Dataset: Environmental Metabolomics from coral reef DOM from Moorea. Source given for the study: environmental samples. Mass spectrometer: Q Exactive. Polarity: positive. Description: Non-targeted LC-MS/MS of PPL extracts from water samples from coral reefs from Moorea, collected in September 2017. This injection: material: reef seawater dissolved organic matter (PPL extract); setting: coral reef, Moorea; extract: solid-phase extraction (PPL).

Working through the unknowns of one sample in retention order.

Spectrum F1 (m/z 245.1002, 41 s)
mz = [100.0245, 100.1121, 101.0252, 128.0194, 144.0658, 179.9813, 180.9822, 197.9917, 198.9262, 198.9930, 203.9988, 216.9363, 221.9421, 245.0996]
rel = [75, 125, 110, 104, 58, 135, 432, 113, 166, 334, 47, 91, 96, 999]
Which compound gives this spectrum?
Unknown.

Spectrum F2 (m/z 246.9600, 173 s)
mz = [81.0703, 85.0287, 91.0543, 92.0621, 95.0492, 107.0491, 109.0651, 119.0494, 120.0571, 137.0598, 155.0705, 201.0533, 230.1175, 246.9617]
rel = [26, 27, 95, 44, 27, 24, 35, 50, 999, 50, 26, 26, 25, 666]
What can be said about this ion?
Candidate ion formulas, none certain: C8H8BrO4+ (55% of fragment height).

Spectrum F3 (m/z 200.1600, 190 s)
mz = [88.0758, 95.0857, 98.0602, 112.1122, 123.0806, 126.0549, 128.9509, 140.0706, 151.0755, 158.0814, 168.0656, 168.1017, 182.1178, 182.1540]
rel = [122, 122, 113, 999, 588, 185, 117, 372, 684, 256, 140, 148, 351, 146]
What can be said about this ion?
No annotation.

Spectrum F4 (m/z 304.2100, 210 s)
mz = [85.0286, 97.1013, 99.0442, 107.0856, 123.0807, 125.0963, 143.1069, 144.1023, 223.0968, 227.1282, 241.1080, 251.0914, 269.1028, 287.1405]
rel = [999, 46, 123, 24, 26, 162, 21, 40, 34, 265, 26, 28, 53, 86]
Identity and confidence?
Ion formula probably C15H30NO5+. Estimated probability 0.79.
Peaks: m/z 85.0286 C4H5O2+; m/z 97.1013 C7H13+; m/z 99.0442 C5H7O2+; m/z 125.0963 C8H13O+; m/z 227.1282 C12H19O4+ loss of C3H11NO

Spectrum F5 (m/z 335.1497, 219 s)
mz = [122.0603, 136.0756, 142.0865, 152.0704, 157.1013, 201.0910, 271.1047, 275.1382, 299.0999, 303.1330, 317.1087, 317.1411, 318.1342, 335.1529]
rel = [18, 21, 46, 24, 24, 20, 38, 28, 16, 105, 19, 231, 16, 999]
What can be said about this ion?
Low-mass fragments fit 157.1013 C12H13+, 152.0704 C8H10NO2+, 142.0865 C7H12NO2+, 136.0756 C8H10NO+, 122.0603 C7H8NO+.

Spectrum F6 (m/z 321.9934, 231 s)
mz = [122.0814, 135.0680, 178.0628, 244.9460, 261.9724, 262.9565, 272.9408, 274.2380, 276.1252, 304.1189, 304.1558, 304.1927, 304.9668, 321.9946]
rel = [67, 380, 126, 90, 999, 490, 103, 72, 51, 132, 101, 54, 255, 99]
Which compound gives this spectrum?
Candidate ion formulas, none certain: C14H9ClNO4S+ (53% of fragment height). Precursor loses NH3 to 304.9668, C2H4O2 to 261.9724.

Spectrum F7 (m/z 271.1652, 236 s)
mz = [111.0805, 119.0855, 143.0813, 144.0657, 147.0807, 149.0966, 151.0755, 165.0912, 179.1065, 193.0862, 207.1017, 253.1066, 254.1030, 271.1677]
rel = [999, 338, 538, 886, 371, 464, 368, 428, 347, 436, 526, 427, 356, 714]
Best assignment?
Candidate ion formulas, none certain: C13H23N2O4+ (86% of fragment height). Low-mass fragments fit 165.0912 C10H13O2+, 151.0755 C9H11O2+, 149.0966 C10H13O+, 144.0657 C6H10NO3+, 143.0813 C6H11N2O2+, 119.0855 C9H11+, 111.0805 C7H11O+.

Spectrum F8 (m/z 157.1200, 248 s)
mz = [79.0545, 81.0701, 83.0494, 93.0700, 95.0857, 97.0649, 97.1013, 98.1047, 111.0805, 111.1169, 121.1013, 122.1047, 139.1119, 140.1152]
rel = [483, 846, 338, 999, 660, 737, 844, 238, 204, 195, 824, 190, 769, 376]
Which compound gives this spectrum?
Likely formula C9H16O2 ([M+H]+, ion C9H17O2+). Estimated probability 0.81.
Peaks: m/z 79.0545 C6H7+ loss of C3H10O2; m/z 81.0701 C6H9+ loss of C3H8O2; m/z 83.0494 C5H7O+ loss of C4H10O; m/z 93.0700 C7H9+ loss of C2H8O2; m/z 95.0857 C7H11+ loss of C2H6O2; m/z 97.0649 C6H9O+ loss of C3H8O; m/z 97.1013 C7H13+ loss of C2H4O2; m/z 111.0805 C7H11O+ loss of C2H6O; m/z 111.1169 C8H15+ loss of CH2O2; m/z 121.1013 C9H13+ loss of 2 H2O; m/z 139.1119 C9H15O+ loss of H2O

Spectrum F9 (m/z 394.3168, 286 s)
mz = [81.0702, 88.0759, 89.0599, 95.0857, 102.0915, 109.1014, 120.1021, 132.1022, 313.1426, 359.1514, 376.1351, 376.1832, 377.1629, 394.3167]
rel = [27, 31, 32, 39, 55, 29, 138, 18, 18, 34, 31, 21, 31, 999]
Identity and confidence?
Ion formula probably C20H44NO6+. Estimated probability 0.53.
Peaks: m/z 81.0702 C6H9+; m/z 88.0759 C4H10NO+; m/z 89.0599 C4H9O2+; m/z 95.0857 C7H11+; m/z 102.0915 C5H12NO+; m/z 109.1014 C8H13+; m/z 120.1021 C5H14NO2+; m/z 132.1022 C6H14NO2+; m/z 394.3167 C20H44NO6+ (precursor)

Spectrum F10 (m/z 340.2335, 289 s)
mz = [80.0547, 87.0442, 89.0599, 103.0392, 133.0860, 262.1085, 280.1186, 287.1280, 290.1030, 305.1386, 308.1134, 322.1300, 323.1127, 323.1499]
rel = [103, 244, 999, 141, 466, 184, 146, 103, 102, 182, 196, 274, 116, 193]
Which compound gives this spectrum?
Ion formula probably C15H34NO7+. The call may need more than this one scan. Estimated probability 0.71.
Peaks: m/z 87.0442 C4H7O2+; m/z 89.0599 C4H9O2+; m/z 103.0392 C4H7O3+; m/z 133.0860 C6H13O3+

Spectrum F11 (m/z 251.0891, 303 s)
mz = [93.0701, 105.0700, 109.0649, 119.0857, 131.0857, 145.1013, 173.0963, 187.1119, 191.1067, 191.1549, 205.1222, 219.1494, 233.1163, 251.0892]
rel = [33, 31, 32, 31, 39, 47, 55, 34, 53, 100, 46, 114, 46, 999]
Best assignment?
Composition C11H16NaO5+; not identified further. This ion alone may not settle the call. Estimated probability 0.97.
Peaks: m/z 93.0701 C7H9+; m/z 105.0700 C8H9+; m/z 109.0649 C7H9O+; m/z 119.0857 C9H11+; m/z 131.0857 C10H11+; m/z 251.0892 C11H16NaO5+ (precursor)

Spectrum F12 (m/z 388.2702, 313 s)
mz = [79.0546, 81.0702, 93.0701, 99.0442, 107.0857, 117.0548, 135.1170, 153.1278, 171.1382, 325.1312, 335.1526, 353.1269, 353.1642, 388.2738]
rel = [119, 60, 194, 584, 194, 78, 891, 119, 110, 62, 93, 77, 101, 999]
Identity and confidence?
Candidate ion formulas, none certain: C20H38NO6+ (67% of fragment height). Low-mass fragments fit 171.1382 C10H19O2+, 153.1278 C10H17O+, 135.1170 C10H15+, 117.0548 C5H9O3+, 107.0857 C8H11+, 99.0442 C5H7O2+, 93.0701 C7H9+, 81.0702 C6H9+, 79.0546 C6H7+.

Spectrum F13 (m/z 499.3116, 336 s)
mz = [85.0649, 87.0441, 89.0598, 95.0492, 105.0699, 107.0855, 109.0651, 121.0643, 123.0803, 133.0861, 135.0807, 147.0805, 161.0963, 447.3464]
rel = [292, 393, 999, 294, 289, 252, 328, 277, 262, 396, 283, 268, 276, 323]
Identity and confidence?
Low-mass fragments fit 135.0807 C9H11O+, 133.0861 C6H13O3+, 123.0803 C8H11O+, 109.0651 C7H9O+, 107.0855 C8H11+, 105.0699 C8H9+, 95.0492 C6H7O+, 89.0598 C4H9O2+, 87.0441 C4H7O2+, 85.0649 C5H9O+. Commonly read as 133.0861 (polyethylene glycol unit), 89.0598 (polyethylene glycol unit), though other structures fit.

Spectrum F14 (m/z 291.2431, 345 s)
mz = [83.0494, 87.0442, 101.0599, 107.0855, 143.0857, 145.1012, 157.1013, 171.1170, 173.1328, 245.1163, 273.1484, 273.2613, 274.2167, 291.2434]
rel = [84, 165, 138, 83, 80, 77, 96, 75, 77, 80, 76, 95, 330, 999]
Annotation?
Ion formula probably C18H31N2O+. Estimated probability 0.59.
Peaks: m/z 83.0494 C5H7O+; m/z 107.0855 C8H11+; m/z 143.0857 C11H11+; m/z 145.1012 C11H13+; m/z 157.1013 C12H13+; m/z 173.1328 C13H17+; m/z 274.2167 C18H28NO+ loss of NH3; m/z 291.2434 C18H31N2O+ (precursor)

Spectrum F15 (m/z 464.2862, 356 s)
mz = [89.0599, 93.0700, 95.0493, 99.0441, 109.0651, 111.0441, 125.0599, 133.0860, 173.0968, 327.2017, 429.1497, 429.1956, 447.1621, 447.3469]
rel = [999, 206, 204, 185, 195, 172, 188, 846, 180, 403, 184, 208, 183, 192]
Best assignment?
Candidate ion formulas, none certain: C22H42NO9+ (74% of fragment height). Low-mass fragments fit 133.0860 C6H13O3+, 125.0599 C7H9O2+, 111.0441 C6H7O2+, 109.0651 C7H9O+, 99.0441 C5H7O2+, 95.0493 C6H7O+, 93.0700 C7H9+, 89.0599 C4H9O2+. Commonly read as 133.0860 (polyethylene glycol unit), 89.0599 (polyethylene glycol unit), though other structures fit.

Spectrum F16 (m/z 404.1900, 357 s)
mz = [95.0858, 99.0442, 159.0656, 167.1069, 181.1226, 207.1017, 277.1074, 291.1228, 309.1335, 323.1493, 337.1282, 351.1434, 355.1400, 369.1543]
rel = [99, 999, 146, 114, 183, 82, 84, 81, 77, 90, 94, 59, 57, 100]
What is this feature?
Low-mass fragments fit 167.1069 C10H15O2+, 159.0656 C7H11O4+, 99.0442 C5H7O2+, 95.0858 C7H11+.

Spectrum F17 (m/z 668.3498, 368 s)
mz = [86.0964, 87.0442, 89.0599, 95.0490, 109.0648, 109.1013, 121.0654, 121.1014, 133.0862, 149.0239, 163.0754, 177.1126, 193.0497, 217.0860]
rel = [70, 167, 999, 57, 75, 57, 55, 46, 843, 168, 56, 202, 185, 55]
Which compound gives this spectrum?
Candidate ion formulas, none certain: C30H54NO15+ (97% of fragment height). Assuming C30H54NO15+: assigned ions: 217.0860 C13H13O3+, 193.0497 C10H9O4+, 177.1126 C8H17O4+, 163.0754 C10H11O2+, 149.0239 C8H5O3+, 133.0862 C6H13O3+, 121.1014 C9H13+, 121.0654 C8H9O+, 109.1013 C8H13+, 109.0648 C7H9O+, 95.0490 C6H7O+, 89.0599 C4H9O2+, 87.0442 C4H7O2+.

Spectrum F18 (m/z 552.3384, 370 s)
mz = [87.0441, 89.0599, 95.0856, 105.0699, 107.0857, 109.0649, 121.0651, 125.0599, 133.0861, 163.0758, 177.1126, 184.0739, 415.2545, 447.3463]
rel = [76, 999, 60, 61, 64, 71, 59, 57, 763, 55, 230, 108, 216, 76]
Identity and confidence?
Candidate ion formulas, none certain: C26H50NO11+ (88% of fragment height). If right, neutral C26H46O11, [M+NH4]+. Assuming C26H50NO11+: fragments: 415.2545 C18H39O10+, 177.1126 C8H17O4+, 163.0758 C10H11O2+, 133.0861 C6H13O3+, 125.0599 C7H9O2+, 121.0651 C8H9O+, 109.0649 C7H9O+, 107.0857 C8H11+, 105.0699 C8H9+, 95.0856 C7H11+, 89.0599 C4H9O2+, 87.0441 C4H7O2+.

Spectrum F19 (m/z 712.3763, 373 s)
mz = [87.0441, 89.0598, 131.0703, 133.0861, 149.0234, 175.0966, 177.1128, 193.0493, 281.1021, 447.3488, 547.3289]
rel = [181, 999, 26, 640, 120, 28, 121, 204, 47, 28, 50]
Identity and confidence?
Likely formula C32H54O16 ([M+NH4]+, ion C32H58NO16+). Class: Benzene and substituted derivatives. A better scan would help confirm this. Estimated probability 0.91.
Chance of each structure for C32H54O16 [M+NH4]+: O=C(OCCOCCOCCOCCOCCOCCO)c1ccccc1C(=O)OCCOCCOCCOCCOCCOCCO (in silico) (0.08); O=C(OCCOCCOCCOCCOCCOCCO)c1ccc(C(=O)OCCOCCOCCOCCOCCOCCO)cc1 (in silico) (0.03); other (0.89)
Peaks: m/z 87.0441 C4H7O2+; m/z 89.0598 C4H9O2+; m/z 133.0861 C6H13O3+; m/z 149.0234 C8H5O3+; m/z 177.1128 C8H17O4+; m/z 193.0493 C10H9O4+; m/z 281.1021 C14H17O6+

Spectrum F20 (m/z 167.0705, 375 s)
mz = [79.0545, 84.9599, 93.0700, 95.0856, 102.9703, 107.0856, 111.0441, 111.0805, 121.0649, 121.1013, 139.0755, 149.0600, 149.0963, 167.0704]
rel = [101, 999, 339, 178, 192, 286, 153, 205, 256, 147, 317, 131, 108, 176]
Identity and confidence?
Composition C9H11O3+; not identified further. Estimated probability 1.00.
Peaks: m/z 79.0545 C6H7+ loss of C3H4O3; m/z 93.0700 C7H9+ loss of C2H2O3; m/z 95.0856 C7H11+ loss of C2O3; m/z 111.0441 C6H7O2+ loss of C3H4O; m/z 111.0805 C7H11O+ loss of C2O2; m/z 121.0649 C8H9O+ loss of CH2O2; m/z 139.0755 C8H11O2+ loss of CO; m/z 149.0600 C9H9O2+ loss of H2O; m/z 167.0704 C9H11O3+ (precursor)

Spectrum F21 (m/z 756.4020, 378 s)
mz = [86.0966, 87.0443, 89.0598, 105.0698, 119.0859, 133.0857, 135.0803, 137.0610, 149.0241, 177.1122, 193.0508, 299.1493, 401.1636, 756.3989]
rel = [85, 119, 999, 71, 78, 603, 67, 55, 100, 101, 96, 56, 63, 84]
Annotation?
Low-mass fragments fit 135.0803 C9H11O+, 133.0857 C6H13O3+, 119.0859 C9H11+, 105.0698 C8H9+, 89.0598 C4H9O2+, 87.0443 C4H7O2+, 86.0966 C5H12N+. Commonly read as 133.0857 (polyethylene glycol unit), 89.0598 (polyethylene glycol unit), though other structures fit.

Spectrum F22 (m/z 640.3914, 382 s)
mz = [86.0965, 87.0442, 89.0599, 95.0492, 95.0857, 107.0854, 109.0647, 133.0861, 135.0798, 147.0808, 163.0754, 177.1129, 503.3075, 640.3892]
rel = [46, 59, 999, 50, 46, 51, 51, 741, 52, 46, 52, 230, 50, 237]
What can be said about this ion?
Low-mass fragments fit 133.0861 C6H13O3+, 109.0647 C7H9O+, 107.0854 C8H11+, 95.0492 C6H7O+, 89.0599 C4H9O2+, 87.0442 C4H7O2+. Commonly read as 133.0861 (polyethylene glycol unit), 89.0599 (polyethylene glycol unit), though other structures fit.

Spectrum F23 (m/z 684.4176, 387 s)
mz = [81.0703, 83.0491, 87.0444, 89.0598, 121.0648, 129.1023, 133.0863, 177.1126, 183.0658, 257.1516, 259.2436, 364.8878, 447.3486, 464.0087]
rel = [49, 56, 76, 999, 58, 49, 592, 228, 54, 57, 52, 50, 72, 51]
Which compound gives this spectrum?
Low-mass fragments fit 133.0863 C6H13O3+, 121.0648 C8H9O+, 89.0598 C4H9O2+, 87.0444 C4H7O2+, 83.0491 C5H7O+. Commonly read as 133.0863 (polyethylene glycol unit), 89.0598 (polyethylene glycol unit), though other structures fit.

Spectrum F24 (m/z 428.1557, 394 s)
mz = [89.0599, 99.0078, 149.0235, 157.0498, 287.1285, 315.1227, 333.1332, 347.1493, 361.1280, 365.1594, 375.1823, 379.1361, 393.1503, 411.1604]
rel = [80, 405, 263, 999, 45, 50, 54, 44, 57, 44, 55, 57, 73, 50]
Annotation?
Candidate ion formulas, none certain: C19H26NO10+ (74% of fragment height). If right, neutral C19H22O10, [M+NH4]+. Assuming C19H26NO10+: main product ions: 333.1332 C18H21O6+, 315.1227 C18H19O5+, 287.1285 C17H19O4+, 157.0498 C7H9O4+, 149.0235 C8H5O3+, 99.0078 C4H3O3+, 89.0599 C4H9O2+.

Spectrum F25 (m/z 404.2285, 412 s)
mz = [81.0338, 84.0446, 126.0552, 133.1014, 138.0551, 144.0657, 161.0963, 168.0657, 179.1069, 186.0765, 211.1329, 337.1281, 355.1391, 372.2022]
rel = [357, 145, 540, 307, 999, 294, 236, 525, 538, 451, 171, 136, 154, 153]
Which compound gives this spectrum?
Ion formula probably C19H34NO8+. Estimated probability 0.72.
Peaks: m/z 81.0338 C5H5O+; m/z 84.0446 C4H6NO+; m/z 126.0552 C6H8NO2+; m/z 133.1014 C10H13+; m/z 138.0551 C7H8NO2+; m/z 144.0657 C6H10NO3+; m/z 161.0963 C11H13O+; m/z 168.0657 C8H10NO3+; m/z 179.1069 C11H15O2+; m/z 186.0765 C8H12NO4+; m/z 211.1329 C12H19O3+; m/z 372.2022 C18H30NO7+ loss of CH4O

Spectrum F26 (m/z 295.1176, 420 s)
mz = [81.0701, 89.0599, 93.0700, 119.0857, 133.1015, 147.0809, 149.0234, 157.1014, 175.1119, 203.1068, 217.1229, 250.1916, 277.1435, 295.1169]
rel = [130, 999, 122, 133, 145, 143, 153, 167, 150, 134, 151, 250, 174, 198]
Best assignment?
Likely formula C15H18O6 ([M+H]+, ion C15H19O6+). Estimated probability 0.77.
Peaks: m/z 81.0701 C6H9+; m/z 89.0599 C4H9O2+; m/z 93.0700 C7H9+; m/z 119.0857 C9H11+; m/z 133.1015 C10H13+; m/z 147.0809 C10H11O+; m/z 149.0234 C8H5O3+; m/z 157.1014 C12H13+; m/z 175.1119 C12H15O+; m/z 203.1068 C13H15O2+ loss of C2H4O4; m/z 217.1229 C14H17O2+ loss of CH2O4; m/z 295.1169 C15H19O6+ (precursor)

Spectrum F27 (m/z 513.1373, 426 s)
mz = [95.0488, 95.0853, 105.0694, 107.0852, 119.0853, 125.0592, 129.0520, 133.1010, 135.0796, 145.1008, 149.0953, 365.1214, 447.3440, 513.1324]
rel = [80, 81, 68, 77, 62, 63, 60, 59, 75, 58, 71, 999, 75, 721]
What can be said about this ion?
Low-mass fragments fit 145.1008 C11H13+, 133.1010 C10H13+, 119.0853 C9H11+, 107.0852 C8H11+, 95.0853 C7H11+, 95.0488 C6H7O+.

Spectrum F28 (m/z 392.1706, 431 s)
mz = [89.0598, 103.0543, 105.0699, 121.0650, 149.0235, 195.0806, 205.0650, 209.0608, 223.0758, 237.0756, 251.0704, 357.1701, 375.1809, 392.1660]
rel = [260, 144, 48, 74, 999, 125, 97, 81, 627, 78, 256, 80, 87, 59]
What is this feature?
Likely formula C20H22O7 ([M+NH4]+, ion C20H26NO7+). Estimated probability 0.88.
Peaks: m/z 89.0598 C4H9O2+; m/z 103.0543 C8H7+; m/z 105.0699 C8H9+; m/z 121.0650 C8H9O+; m/z 149.0235 C8H5O3+; m/z 195.0806 C14H11O+; m/z 205.0650 C15H9O+; m/z 209.0608 C14H9O2+; m/z 237.0756 C12H13O5+

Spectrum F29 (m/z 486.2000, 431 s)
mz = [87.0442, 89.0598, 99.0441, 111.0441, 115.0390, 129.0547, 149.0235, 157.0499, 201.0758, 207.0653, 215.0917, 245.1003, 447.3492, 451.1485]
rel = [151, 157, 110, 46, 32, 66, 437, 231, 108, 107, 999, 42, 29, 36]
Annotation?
Candidate ion formulas, none certain: C19H36NO11S+ (94% of fragment height). Low-mass fragments fit 157.0499 C7H9O4+, 129.0547 C6H9O3+, 99.0441 C5H7O2+, 89.0598 C4H9O2+, 87.0442 C4H7O2+. Commonly read as 89.0598 (polyethylene glycol unit), though other structures fit.
